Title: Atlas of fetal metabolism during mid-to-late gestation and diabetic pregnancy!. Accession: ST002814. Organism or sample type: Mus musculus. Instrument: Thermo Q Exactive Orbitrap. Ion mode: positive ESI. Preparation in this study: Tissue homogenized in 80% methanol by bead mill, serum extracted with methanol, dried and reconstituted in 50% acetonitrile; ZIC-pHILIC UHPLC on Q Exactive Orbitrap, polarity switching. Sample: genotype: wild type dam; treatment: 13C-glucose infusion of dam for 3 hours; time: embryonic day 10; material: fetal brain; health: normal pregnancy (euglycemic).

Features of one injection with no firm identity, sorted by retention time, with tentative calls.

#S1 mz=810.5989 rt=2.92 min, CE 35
{"MZ": [86.0970, 184.0734], "abundance": [9, 100], "annotation": ["C5H12N+", "C5H15NO4P+"]}
Result: C46H85NO8P+; most likely C46H84NO8P as [M+H]+. No structure assigned. Class: Glycerophospholipids. Estimated probability 0.93.

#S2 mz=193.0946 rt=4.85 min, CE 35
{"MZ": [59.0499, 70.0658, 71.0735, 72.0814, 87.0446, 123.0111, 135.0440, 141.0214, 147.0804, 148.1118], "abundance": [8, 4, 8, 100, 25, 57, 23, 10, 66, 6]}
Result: Composition C8H14N2NaO2+; not identified further. Another ion of the same compound would help confirm this. Much of the strong signal is not assigned to this ion.

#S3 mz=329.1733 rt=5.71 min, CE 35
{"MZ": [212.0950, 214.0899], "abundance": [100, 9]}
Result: Candidate ion formulas, none certain: C14H26N4O3P+ (72% of fragment height).

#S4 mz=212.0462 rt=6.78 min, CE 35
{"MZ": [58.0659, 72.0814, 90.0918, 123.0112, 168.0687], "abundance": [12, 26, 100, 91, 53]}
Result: Fragments with one fitting formula: 58.0659 C3H8N+. The spectrum may be mixed.

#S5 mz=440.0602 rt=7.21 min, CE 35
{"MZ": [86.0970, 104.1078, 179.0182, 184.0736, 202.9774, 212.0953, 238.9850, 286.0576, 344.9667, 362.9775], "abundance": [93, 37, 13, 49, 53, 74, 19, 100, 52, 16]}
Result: Fragments with one fitting formula: 104.1078 C5H14NO+, 86.0970 C5H12N+. Commonly read as 104.1078 (choline), though other structures fit. Candidate ion formulas, none certain: C13H20N3O10P2+ (91% of fragment height).

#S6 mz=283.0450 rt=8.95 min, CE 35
{"MZ": [97.1020, 142.0263, 224.9351], "abundance": [4, 100, 4], "annotation": ["", "C2H9NO4P+", ""]}
Result: Composition C4H17N2O8P2+; not identified further. A better scan would help confirm this. Estimated probability 0.91.

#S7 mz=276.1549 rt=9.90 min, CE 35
{"MZ": [84.0452, 84.0813, 129.1023, 130.0504, 130.0863, 147.1128, 161.0965, 177.1284, 233.1906, 234.1852], "abundance": [11, 74, 24, 14, 100, 51, 12, 9, 11, 73], "annotation": ["C4H6NO+", "C5H10N+", "C6H13N2O+", "C5H8NO3+", "C6H12NO2+", "C6H15N2O2+", "", "", "", ""]}
Result: Likely NC(CCCCNC(=O)CCC(N)C(=O)O)C(=O)O or a close isomer (C11H21N3O5, [M+H]+). Class: Carboxylic acids and derivatives. Estimated probability 0.88.
Candidates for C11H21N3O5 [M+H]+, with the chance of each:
  0.21 NC(CCCCNC(=O)CCC(N)C(=O)O)C(=O)O
  0.20 gamma-Glutamyllysine, NCCCCC(NC(=O)CCC(N)C(=O)O)C(=O)O
  0.59 other

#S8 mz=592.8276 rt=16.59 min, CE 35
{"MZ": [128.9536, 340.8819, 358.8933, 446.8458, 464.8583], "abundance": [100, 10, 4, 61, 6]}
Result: Reads as inorganic or metal-containing ion. Estimated probability 0.80.

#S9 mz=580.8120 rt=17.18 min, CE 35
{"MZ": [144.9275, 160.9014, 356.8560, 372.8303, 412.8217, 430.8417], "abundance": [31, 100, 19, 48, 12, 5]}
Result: Reads as inorganic or metal-containing ion. Estimated probability 0.80.

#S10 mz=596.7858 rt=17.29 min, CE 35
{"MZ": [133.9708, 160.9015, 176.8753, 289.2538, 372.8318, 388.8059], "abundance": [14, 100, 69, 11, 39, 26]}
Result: Reads as inorganic or metal-containing ion. Estimated probability 0.80.

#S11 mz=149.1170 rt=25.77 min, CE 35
{"MZ": [56.6005, 59.0500, 73.0655, 73.6670, 74.4646, 95.3365, 113.5078, 129.3041, 135.6537], "abundance": [5, 21, 100, 5, 4, 4, 5, 5, 5], "annotation": ["", "C3H7O+ loss of C4H10O2", "C4H9O+ loss of C3H8O2", "", "", "", "", "", ""]}
Result: C7H17O3+; most likely C7H16O3 as [M+H]+. No structure assigned. Class: Organooxygen compounds. Estimated probability 0.98.
Candidates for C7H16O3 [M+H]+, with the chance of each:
  0.21 1-(1-methoxypropan-2-yloxy)propan-2-ol, COCC(C)OCC(C)O
  0.03 2-(2-methoxypropoxy)propan-1-ol, COC(C)COC(C)CO
  0.76 other

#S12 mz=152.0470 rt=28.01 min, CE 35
{"MZ": [52.9194, 58.0658, 59.0737, 152.0473], "abundance": [4, 6, 10, 100], "annotation": ["", "C3H8N+ loss of C3H3KO", "", "precursor"]}
Result: C6H11KNO+; most likely C6H11NO as [M+K]+. No structure assigned. Another ion of the same compound would help confirm this. Estimated probability 0.71.
